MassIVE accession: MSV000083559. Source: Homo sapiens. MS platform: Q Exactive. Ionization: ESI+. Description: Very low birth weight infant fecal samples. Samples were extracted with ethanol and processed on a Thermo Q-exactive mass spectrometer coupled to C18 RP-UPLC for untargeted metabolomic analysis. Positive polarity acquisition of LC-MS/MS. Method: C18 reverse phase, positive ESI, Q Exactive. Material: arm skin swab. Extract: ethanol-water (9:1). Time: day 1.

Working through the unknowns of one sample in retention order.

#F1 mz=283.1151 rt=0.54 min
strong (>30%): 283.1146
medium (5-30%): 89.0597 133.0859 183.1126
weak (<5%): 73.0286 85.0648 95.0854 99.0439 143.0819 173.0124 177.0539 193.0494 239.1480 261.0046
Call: Ion C12H20NaO6+, likely [M+Na]+ of C12H20O6; structure open.
Annotated peaks: 73.0286 C3H5O2+; 85.0648 C5H9O+; 89.0597 C4H9O2+; 95.0854 C7H11+; 99.0439 C5H7O2+; 133.0859 C6H13O3+; 177.0539 C10H9O3+; 283.1146 C12H20NaO6+ precursor

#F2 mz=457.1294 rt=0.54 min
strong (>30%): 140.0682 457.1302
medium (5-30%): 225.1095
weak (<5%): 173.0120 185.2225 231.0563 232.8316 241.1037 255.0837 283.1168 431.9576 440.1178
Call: Tentative composition C18H26NaO12+. Another ion of the same compound would help confirm this.

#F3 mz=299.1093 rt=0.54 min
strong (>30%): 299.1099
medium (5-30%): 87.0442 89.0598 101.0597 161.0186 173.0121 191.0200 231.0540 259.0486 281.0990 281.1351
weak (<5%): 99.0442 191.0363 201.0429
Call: Likely calcium adduct ion: CaC12H23N2O2S+.

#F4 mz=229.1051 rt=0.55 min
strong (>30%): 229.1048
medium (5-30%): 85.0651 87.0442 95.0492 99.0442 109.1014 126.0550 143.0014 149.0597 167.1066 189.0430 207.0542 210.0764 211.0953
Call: Tentative composition C9H18NaO5+. This scan alone may not settle the call.

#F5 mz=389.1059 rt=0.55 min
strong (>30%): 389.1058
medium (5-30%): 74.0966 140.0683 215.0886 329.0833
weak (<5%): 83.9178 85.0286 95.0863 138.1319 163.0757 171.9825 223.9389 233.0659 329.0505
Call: Tentative composition C14H22NaO11+. Another ion of the same compound would help confirm this.

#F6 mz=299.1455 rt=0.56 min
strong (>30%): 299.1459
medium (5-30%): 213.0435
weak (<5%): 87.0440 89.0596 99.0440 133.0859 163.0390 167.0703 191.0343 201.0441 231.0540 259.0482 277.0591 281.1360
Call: Tentative composition C13H24NaO6+. This scan alone may not settle the call.

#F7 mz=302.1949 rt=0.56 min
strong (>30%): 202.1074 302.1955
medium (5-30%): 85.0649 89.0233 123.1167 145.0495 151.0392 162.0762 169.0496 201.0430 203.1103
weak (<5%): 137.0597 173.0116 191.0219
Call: Tentative composition C15H28NO5+.
Annotated peaks: 85.0649 C5H9O+; 89.0233 C3H5O3+; 123.1167 C9H15+; 145.0495 C6H9O4+; 151.0392 C8H7O3+; 162.0762 C6H12NO4+; 202.1074 C9H16NO4+; 302.1955 C15H28NO5+ precursor
Ranked candidates for C15H27NO5 [M+H]+: CC1(C)CC(O)CC(C)(C)N1CCOC(=O)CCC(=O)O, p=22%; CC1(C)CC(O)CC(C)(C)N1CCOC(=O)CCOC=O, p=8%; not listed, p=70%

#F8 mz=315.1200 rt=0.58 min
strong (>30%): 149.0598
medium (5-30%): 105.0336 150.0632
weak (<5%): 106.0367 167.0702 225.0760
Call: Candidate ion formulas, none certain: C13H19N2O7+ (score 0.11, explains 100%).

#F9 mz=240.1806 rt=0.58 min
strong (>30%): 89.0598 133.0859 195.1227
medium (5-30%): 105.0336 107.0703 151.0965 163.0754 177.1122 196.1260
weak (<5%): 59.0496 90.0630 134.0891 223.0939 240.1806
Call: Likely 3,6,9,12-Tetraoxatetradecan-1-ol, CCOCCOCCOCCOCCO (C10H22O5, [M+NH4]+). Likely class: Organooxygen compounds.
Annotated peaks: 89.0598 C4H9O2+; 107.0703 C4H11O3+; 151.0965 C6H15O4+ (C4H11NO lost); 177.1122 C8H17O4+ (C2H9NO lost); 195.1227 C8H19O5+ (C2H7N lost); 240.1806 C10H26NO5+ precursor
Ranked candidates for C10H22O5 [M+NH4]+: 3,6,9,12-Tetraoxatetradecan-1-ol, CCOCCOCCOCCOCCO, p=73%; not listed, p=27%

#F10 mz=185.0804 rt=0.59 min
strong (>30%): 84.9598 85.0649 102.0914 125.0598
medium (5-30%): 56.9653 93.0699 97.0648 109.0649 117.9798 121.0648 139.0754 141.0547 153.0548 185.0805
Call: The ion is C9H13O4+.
Annotated peaks: 85.0649 C5H9O+; 93.0699 C7H9+ (C2H4O4 lost); 97.0648 C6H9O+ (C3H4O3 lost); 109.0649 C7H9O+ (C2H4O3 lost); 121.0648 C8H9O+ (CH2O2 + H2O lost); 125.0598 C7H9O2+ (C2H4O2 lost); 139.0754 C8H11O2+ (CH2O2 lost); 141.0547 C7H9O3+ (C2H4O lost); 153.0548 C8H9O3+ (CH4O lost); 185.0805 C9H13O4+ precursor

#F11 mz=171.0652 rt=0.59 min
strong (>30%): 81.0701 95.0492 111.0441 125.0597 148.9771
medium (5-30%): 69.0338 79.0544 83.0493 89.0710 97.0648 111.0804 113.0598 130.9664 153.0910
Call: Ion C8H11O4+, likely [M+H]+ of C8H10O4; structure open.
Annotated peaks: 69.0338 C4H5O+; 79.0544 C6H7+ (C2H4O4 lost); 81.0701 C6H9+ (C2H2O4 lost); 83.0493 C5H7O+ (C3H4O3 lost); 95.0492 C6H7O+ (C2H4O3 lost); 97.0648 C6H9O+ (C2H2O3 lost); 111.0441 C6H7O2+ (C2H4O2 lost); 113.0598 C6H9O2+ (C2H2O2 lost); 125.0597 C7H9O2+ (CH2O2 lost)

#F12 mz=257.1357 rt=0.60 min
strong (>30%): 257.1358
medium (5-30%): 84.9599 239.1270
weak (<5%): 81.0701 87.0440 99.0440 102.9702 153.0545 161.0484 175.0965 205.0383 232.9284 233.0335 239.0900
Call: Low-mass fragments fit 87.0440 C4H7O2+, 81.0701 C6H9+.

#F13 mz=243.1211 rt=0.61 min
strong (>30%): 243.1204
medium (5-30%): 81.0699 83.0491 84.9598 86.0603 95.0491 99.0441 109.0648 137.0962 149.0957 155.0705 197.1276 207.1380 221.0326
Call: Low-mass fragments fit 86.0603 C4H8NO+, 81.0699 C6H9+.

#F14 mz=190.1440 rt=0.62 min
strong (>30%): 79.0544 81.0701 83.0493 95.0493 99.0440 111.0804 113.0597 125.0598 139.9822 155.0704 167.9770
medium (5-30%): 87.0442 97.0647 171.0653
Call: Ion C9H20NO3+, likely [M+NH4]+ of C9H16O3; structure open.
Annotated peaks: 79.0544 C6H7+; 81.0701 C6H9+; 83.0493 C5H7O+; 87.0442 C4H7O2+; 95.0493 C6H7O+ (C3H13NO2 lost); 97.0647 C6H9O+ (C3H11NO2 lost); 99.0440 C5H7O2+ (C4H13NO lost); 111.0804 C7H11O+ (C2H9NO2 lost); 113.0597 C6H9O2+ (C3H11NO lost)

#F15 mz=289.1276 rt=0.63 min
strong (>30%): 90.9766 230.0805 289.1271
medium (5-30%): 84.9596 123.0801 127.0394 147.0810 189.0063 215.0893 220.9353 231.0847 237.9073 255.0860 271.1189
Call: Low-mass fragments fit 127.0394 C6H7O3+.

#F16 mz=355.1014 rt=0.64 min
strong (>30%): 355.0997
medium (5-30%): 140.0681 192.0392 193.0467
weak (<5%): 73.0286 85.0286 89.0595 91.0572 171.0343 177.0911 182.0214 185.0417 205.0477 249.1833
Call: Ion C14H20NaO9+, likely [M+Na]+ of C14H20O9; structure open.
Annotated peaks: 73.0286 C3H5O2+; 85.0286 C4H5O2+; 89.0595 C4H9O2+; 177.0911 C11H13O2+; 182.0214 C8H6O5+•; 185.0417 C6H10NaO5+; 192.0392 C8H9NaO4+•; 193.0467 C8H10NaO4+; 205.0477 C9H10NaO4+; 355.0997 C14H20NaO9+ precursor
Ranked candidates for C14H20O9 [M+Na]+: Leonuriside A, COc1cc(O)cc(OC)c1OC1OC(CO)C(O)C(O)C1O, p=29%; Koaburaside, COc1cc(OC2OC(CO)C(O)C(O)C2O)cc(OC)c1O, p=17%; not listed, p=54%

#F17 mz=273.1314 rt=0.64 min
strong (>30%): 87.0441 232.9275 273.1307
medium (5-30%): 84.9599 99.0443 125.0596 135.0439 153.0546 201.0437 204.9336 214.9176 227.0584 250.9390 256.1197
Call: Tentative composition C11H22NaO6+.

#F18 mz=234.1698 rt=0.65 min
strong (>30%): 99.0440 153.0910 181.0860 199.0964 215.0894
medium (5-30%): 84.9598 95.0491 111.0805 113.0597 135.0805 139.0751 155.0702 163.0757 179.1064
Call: Ion C11H24NO4+, likely [M+NH4]+ of C11H20O4; structure open.

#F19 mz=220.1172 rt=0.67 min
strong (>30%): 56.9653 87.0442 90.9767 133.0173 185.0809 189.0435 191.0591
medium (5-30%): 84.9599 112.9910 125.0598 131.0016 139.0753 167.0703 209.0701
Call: Tentative composition C9H18NO5+. Much of the strong signal is not assigned to this ion.

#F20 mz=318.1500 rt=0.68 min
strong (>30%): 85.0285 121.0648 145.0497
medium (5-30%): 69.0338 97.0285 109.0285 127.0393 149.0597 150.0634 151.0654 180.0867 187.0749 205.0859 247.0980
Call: Low-mass fragments fit 85.0285 C4H5O2+, 69.0338 C4H5O+.

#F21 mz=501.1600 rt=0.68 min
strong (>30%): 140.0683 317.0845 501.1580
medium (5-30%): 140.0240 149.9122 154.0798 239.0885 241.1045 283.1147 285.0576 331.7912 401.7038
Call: Ion C20H30NaO13+, likely [M+Na]+ of C20H30O13; structure open. This scan alone may not settle the call.
Annotated peaks: 140.0240 C8H5NaO+•; 239.0885 C10H16NaO5+; 241.1045 C10H18NaO5+; 283.1147 C12H20NaO6+; 285.0576 C10H14NaO8+; 317.0845 C11H18NaO9+; 501.1580 C20H30NaO13+ precursor

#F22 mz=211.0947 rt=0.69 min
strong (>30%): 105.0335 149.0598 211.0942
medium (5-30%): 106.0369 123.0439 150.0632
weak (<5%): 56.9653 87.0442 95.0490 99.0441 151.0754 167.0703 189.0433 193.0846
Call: Candidate ion formulas, none certain: C9H16NaO4+ (score 0.09, explains 73%).

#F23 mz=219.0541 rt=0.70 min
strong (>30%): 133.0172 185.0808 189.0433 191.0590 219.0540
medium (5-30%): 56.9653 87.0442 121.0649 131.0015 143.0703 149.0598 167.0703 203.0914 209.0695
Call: Likely calcium adduct ion: CaC7H15O5+. This scan alone may not settle the call.

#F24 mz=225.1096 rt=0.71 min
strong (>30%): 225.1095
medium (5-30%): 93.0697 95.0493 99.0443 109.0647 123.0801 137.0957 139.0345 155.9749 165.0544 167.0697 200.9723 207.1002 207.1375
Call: Tentative composition C10H18NaO4+. This scan alone may not settle the call.

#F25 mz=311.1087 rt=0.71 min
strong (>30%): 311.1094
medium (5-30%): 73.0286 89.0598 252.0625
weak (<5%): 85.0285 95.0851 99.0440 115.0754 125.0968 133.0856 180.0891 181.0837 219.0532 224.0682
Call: Low-mass fragments fit 95.0851 C7H11+, 89.0598 C4H9O2+, 85.0285 C4H5O2+, 73.0286 C3H5O2+. Often a marker: 89.0598 (polyethylene glycol unit); isomers are possible.

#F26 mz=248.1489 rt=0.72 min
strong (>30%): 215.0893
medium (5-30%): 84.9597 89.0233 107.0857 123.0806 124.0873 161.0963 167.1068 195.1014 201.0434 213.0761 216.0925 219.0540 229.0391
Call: Tentative composition C11H22NO5+. This scan alone may not settle the call. Much of the strong signal is not assigned to this ion.

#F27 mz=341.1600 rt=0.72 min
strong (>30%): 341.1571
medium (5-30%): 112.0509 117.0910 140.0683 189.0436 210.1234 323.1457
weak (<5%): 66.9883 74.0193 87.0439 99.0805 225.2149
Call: Low-mass fragments fit 87.0439 C4H7O2+. Candidate ion formulas, none certain: C18H21N4O3+ (score 0.28, explains 61%).

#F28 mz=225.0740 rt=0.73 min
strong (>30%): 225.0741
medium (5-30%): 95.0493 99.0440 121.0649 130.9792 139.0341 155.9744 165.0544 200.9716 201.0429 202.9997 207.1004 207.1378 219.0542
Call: Tentative composition C9H14NaO5+. This scan alone may not settle the call.

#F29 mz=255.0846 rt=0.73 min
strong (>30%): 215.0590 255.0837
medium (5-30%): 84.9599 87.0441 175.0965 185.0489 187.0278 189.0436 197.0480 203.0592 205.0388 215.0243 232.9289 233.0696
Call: The ion is C10H16NaO6+. This scan alone may not settle the call.
